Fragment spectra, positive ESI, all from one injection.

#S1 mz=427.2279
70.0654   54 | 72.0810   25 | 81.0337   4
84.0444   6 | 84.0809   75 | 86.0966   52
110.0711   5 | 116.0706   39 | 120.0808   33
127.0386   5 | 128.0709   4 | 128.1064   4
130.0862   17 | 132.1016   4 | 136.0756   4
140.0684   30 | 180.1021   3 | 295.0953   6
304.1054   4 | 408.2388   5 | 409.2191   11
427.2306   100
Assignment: Mass differences fit H2O to 409.2191. Fragments with one fitting formula: 128.0709 C6H10NO2+, 120.0808 C8H10N+, 116.0706 C5H10NO2+, 86.0966 C5H12N+, 84.0809 C5H10N+, 84.0444 C4H6NO+, 81.0337 C5H5O+, 72.0810 C4H10N+, 70.0654 C4H8N+. It comes off at 157 s.

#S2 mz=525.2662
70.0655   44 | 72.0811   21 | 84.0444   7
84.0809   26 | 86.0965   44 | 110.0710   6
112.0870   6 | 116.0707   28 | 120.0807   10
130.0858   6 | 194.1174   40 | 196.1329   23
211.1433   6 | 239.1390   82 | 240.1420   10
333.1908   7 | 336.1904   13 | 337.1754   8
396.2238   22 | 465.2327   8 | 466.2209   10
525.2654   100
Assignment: Mass differences fit C5H7NO3 to 396.2238. Fragments with one fitting formula: 120.0807 C8H10N+, 116.0707 C5H10NO2+, 110.0710 C5H8N3+, 86.0965 C5H12N+, 84.0809 C5H10N+, 84.0444 C4H6NO+, 72.0811 C4H10N+, 70.0655 C4H8N+. It comes off at 157 s.

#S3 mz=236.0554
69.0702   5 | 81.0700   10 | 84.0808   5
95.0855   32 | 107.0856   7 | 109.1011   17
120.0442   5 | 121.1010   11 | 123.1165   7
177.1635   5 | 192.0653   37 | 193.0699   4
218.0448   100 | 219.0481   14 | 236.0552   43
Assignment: Tentative composition C11H10NO5+. It comes off at 157 s.
Peak assignments: 120.0442 C7H6NO+ loss of C4H4O4; 192.0653 C10H10NO3+ loss of CO2; 218.0448 C11H8NO4+ loss of H2O; 236.0552 precursor

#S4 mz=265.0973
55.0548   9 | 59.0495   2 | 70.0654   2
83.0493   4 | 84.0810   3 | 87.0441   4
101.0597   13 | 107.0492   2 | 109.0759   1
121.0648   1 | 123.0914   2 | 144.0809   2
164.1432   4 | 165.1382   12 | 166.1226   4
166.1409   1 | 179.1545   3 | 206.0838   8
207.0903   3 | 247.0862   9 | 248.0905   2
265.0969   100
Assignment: Likely formula C16H12N2O2 ([M+H]+, ion C16H13N2O2+). It comes off at 158 s.

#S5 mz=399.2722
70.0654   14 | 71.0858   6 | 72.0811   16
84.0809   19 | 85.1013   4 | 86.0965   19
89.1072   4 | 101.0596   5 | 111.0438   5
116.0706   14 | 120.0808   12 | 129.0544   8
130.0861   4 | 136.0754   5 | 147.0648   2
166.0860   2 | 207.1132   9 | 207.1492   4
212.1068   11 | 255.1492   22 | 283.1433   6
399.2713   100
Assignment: Fragments with one fitting formula: 120.0808 C8H10N+, 116.0706 C5H10NO2+, 89.1072 C4H13N2+, 86.0965 C5H12N+, 85.1013 C6H13+, 84.0809 C5H10N+, 72.0811 C4H10N+, 71.0858 C5H11+, 70.0654 C4H8N+. It comes off at 158 s.

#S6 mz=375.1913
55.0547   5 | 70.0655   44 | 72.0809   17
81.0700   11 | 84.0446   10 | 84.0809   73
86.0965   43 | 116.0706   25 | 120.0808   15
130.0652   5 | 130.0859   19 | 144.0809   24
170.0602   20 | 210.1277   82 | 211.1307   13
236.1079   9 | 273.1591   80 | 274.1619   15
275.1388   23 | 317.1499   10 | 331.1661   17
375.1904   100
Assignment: Tentative composition C20H27N2O5+. It comes off at 159 s.
Peak assignments: 55.0547 C4H7+; 70.0655 C4H8N+; 72.0809 C4H10N+; 81.0700 C6H9+; 84.0446 C4H6NO+; 84.0809 C5H10N+; 86.0965 C5H12N+; 116.0706 C5H10NO2+; 120.0808 C8H10N+; 130.0652 C9H8N+; 144.0809 C10H10N+; 170.0602 C11H8NO+; 210.1277 C15H16N+ loss of C5H11NO5; 273.1591 C16H21N2O2+ loss of C4H6O3; 275.1388 C15H19N2O3+ loss of C5H8O2; 317.1499 C17H21N2O4+ loss of C3H6O; 331.1661 C18H23N2O4+ loss of C2H4O; 375.1904 precursor

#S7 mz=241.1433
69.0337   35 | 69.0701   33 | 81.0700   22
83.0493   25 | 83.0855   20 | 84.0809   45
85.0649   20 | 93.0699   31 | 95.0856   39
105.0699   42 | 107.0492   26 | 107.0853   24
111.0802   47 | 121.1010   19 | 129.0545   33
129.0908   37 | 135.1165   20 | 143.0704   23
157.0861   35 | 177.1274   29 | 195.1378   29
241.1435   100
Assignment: Mass differences fit CH2O2 to 195.1378, CH2O2 + H2O to 177.1274, C6H10O4 to 95.0856. Fragments with one fitting formula: 157.0861 C8H13O3+, 135.1165 C10H15+, 121.1010 C9H13+, 107.0853 C8H11+, 105.0699 C8H9+, 95.0856 C7H11+, 93.0699 C7H9+, 84.0809 C5H10N+, 83.0855 C6H11+, 81.0700 C6H9+, 69.0701 C5H9+, 69.0337 C4H5O+. It comes off at 159 s.

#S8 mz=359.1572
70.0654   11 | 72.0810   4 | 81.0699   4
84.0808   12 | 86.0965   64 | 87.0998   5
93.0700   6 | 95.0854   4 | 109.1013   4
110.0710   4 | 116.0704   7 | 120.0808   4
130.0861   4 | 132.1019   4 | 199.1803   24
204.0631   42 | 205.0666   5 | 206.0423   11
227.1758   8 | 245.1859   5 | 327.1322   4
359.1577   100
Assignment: Likely formula C17H24N2O5 ([M+Na]+, ion C17H24N2NaO5+). It comes off at 159 s.
Peak assignments: 70.0654 C4H8N+; 72.0810 C4H10N+; 81.0699 C6H9+; 84.0808 C5H10N+; 86.0965 C5H12N+; 93.0700 C7H9+; 95.0854 C7H11+; 109.1013 C8H13+; 116.0704 C5H10NO2+; 120.0808 C8H10N+; 132.1019 C6H14NO2+; 204.0631 C9H11NNaO3+ loss of C8H13NO2; 206.0423 C8H9NNaO4+ loss of C9H15NO; 327.1322 C16H20N2NaO4+ loss of CH4O; 359.1577 precursor

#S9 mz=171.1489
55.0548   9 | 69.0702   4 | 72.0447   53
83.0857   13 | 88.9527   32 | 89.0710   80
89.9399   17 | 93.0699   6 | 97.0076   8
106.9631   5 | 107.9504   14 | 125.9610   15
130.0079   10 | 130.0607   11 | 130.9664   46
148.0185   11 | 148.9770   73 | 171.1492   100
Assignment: Tentatively 3-Cyclohexyl-1,1-dimethylurea, CN(C)C(=O)NC1CCCCC1 (C9H18N2O, [M+H]+). It comes off at 160 s.

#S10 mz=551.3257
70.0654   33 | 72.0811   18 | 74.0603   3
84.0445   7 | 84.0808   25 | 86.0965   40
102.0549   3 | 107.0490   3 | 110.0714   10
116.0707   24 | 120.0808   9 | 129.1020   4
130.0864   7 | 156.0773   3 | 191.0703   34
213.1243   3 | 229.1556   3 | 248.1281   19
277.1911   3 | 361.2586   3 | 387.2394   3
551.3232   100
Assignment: Tentative composition C31H43N4O5+. A better scan would help confirm this. It comes off at 160 s.
Peak assignments: 70.0654 C4H8N+; 72.0811 C4H10N+; 74.0603 C3H8NO+; 84.0445 C4H6NO+; 84.0808 C5H10N+; 86.0965 C5H12N+; 102.0549 C4H8NO2+; 107.0490 C7H7O+; 110.0714 C5H8N3+; 116.0707 C5H10NO2+; 120.0808 C8H10N+; 129.1020 C6H13N2O+; 156.0773 C6H10N3O2+; 191.0703 C11H11O3+; 213.1243 C10H17N2O3+; 229.1556 C11H21N2O3+; 248.1281 C14H18NO3+; 277.1911 C16H25N2O2+; 361.2586 C20H33N4O2+ loss of C11H10O3; 387.2394 C21H31N4O3+ loss of C10H12O2; 551.3232 precursor

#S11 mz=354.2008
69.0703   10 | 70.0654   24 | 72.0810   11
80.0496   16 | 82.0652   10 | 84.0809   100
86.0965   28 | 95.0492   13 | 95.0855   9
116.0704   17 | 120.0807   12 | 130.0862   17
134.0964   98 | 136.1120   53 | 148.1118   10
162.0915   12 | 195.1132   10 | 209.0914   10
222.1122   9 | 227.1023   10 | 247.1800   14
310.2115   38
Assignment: Tentative composition C17H28N3O5+. The call may need more than this one scan. It comes off at 160 s.
Peak assignments: 69.0703 C5H9+; 70.0654 C4H8N+; 72.0810 C4H10N+; 80.0496 C5H6N+; 82.0652 C5H8N+; 84.0809 C5H10N+; 86.0965 C5H12N+; 95.0492 C6H7O+; 95.0855 C7H11+; 116.0704 C5H10NO2+; 120.0807 C8H10N+; 134.0964 C9H12N+; 136.1120 C9H14N+; 148.1118 C10H14N+; 162.0915 C10H12NO+ loss of C7H16N2O4; 195.1132 C10H15N2O2+ loss of C7H13NO3; 209.0914 C10H13N2O3+ loss of C7H15NO2; 222.1122 C12H16NO3+ loss of C5H12N2O2; 227.1023 C10H15N2O4+ loss of C7H13NO; 247.1800 C15H23N2O+ loss of C2H5NO4; 310.2115 C16H28N3O3+ loss of CO2

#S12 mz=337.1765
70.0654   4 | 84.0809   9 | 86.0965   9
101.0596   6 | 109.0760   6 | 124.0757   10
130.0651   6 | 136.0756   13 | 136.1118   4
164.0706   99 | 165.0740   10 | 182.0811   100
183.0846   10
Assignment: Likely formula C17H24N2O5 ([M+H]+, ion C17H25N2O5+). A better scan would help confirm this. It comes off at 160 s.
Peak assignments: 70.0654 C4H8N+; 84.0809 C5H10N+; 86.0965 C5H12N+; 101.0596 C5H9O2+; 109.0760 C6H9N2+; 124.0757 C7H10NO+; 130.0651 C9H8N+; 136.0756 C8H10NO+; 136.1118 C9H14N+; 164.0706 C9H10NO2+ loss of C8H15NO3; 182.0811 C9H12NO3+ loss of C8H13NO2

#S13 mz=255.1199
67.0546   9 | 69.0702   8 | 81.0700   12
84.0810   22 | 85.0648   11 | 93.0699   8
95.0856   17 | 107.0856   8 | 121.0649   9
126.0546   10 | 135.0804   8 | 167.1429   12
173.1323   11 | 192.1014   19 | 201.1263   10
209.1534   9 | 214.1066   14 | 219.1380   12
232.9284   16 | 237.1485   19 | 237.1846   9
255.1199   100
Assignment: Fragments with one fitting formula: 95.0856 C7H11+, 93.0699 C7H9+, 84.0810 C5H10N+, 81.0700 C6H9+, 69.0702 C5H9+, 67.0546 C5H7+. It comes off at 161 s.

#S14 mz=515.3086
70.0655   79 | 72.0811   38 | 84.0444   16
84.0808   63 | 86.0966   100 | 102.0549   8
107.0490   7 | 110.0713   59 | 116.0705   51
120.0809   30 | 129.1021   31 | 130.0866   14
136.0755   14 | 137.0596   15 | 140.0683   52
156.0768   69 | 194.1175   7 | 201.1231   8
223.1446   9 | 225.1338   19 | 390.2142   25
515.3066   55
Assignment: Fragments with one fitting formula: 120.0809 C8H10N+, 116.0705 C5H10NO2+, 102.0549 C4H8NO2+, 86.0966 C5H12N+, 84.0808 C5H10N+, 84.0444 C4H6NO+, 72.0811 C4H10N+, 70.0655 C4H8N+. It comes off at 162 s.

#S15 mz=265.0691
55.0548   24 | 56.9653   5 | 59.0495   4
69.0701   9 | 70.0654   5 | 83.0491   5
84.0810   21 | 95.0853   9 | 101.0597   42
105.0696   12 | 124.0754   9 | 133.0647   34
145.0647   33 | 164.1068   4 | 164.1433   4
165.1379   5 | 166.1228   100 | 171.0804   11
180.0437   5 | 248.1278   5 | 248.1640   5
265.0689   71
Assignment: Tentative composition C12H10N4NaO2+. This ion alone may not settle the call. It comes off at 162 s.

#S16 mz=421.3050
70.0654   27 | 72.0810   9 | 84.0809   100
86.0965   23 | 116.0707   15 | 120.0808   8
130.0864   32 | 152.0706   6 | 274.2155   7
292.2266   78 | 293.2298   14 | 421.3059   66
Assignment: Tentative composition C24H41N2O4+. A better scan would help confirm this. It comes off at 162 s.
Peak assignments: 70.0654 C4H8N+; 72.0810 C4H10N+; 84.0809 C5H10N+; 86.0965 C5H12N+; 116.0707 C5H10NO2+; 120.0808 C8H10N+; 152.0706 C8H10NO2+; 274.2155 C18H28NO+ loss of C6H13NO3; 292.2266 C18H30NO2+ loss of C6H11NO2; 421.3059 precursor

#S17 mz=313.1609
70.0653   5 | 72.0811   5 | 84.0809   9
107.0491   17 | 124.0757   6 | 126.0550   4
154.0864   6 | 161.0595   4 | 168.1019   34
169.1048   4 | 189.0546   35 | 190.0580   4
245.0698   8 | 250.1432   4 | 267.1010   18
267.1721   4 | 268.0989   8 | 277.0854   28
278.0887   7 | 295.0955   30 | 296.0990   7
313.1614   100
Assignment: Fragments with one fitting formula: 84.0809 C5H10N+, 72.0811 C4H10N+, 70.0653 C4H8N+. It comes off at 163 s.

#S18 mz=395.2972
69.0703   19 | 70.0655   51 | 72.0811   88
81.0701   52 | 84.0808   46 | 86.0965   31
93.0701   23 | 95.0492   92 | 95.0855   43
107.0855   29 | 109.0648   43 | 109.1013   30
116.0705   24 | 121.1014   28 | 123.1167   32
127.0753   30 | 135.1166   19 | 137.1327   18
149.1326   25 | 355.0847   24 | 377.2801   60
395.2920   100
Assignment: Fragments with one fitting formula: 149.1326 C11H17+, 137.1327 C10H17+, 135.1166 C10H15+, 123.1167 C9H15+, 121.1014 C9H13+, 116.0705 C5H10NO2+, 109.1013 C8H13+, 107.0855 C8H11+, 95.0855 C7H11+, 93.0701 C7H9+, 86.0965 C5H12N+, 84.0808 C5H10N+, 81.0701 C6H9+, 72.0811 C4H10N+, 70.0655 C4H8N+, 69.0703 C5H9+. It comes off at 163 s.

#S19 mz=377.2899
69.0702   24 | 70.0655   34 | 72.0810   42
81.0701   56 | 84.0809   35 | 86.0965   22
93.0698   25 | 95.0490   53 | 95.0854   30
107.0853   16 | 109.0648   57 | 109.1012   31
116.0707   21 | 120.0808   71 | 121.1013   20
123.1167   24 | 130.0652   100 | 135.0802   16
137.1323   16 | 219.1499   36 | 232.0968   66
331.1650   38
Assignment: Fragments with one fitting formula: 137.1323 C10H17+, 130.0652 C9H8N+, 123.1167 C9H15+, 121.1013 C9H13+, 120.0808 C8H10N+, 116.0707 C5H10NO2+, 109.1012 C8H13+, 107.0853 C8H11+, 95.0854 C7H11+, 93.0698 C7H9+, 86.0965 C5H12N+, 84.0809 C5H10N+, 81.0701 C6H9+, 72.0810 C4H10N+, 70.0655 C4H8N+, 69.0702 C5H9+. It comes off at 163 s.

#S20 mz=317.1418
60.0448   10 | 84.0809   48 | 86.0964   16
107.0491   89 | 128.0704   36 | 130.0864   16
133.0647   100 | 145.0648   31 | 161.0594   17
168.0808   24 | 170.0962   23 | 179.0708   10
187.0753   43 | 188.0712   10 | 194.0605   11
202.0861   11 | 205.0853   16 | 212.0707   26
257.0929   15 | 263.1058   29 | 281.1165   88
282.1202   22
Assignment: Likely calcium adduct ion: CaC14H28NO2Cl+. It comes off at 164 s.

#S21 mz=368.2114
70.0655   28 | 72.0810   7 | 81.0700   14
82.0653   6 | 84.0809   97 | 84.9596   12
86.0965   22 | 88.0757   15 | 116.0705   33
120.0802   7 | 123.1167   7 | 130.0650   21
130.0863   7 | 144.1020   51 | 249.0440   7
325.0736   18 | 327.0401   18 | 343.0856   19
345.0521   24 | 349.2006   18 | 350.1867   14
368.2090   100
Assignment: Tentative composition C22H27FN3O+. A better scan would help confirm this. It comes off at 164 s.

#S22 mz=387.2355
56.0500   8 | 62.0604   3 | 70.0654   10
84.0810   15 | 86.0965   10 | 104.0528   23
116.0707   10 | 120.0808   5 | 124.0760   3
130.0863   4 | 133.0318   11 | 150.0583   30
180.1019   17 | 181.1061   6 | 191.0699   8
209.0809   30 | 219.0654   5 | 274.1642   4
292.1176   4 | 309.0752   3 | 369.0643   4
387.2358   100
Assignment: Fragments with one fitting formula: 124.0760 C7H10NO+, 120.0808 C8H10N+, 116.0707 C5H10NO2+, 86.0965 C5H12N+, 84.0810 C5H10N+, 70.0654 C4H8N+, 62.0604 C2H8NO+, 56.0500 C3H6N+. It comes off at 164 s.

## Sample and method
Organism: Mus musculus
Mass spectrometer: Q Exactive
Sample metadata: method: C18 UHPLC, Q Exactive, positive mode; material: feces; strain: C57BL/6N
Project: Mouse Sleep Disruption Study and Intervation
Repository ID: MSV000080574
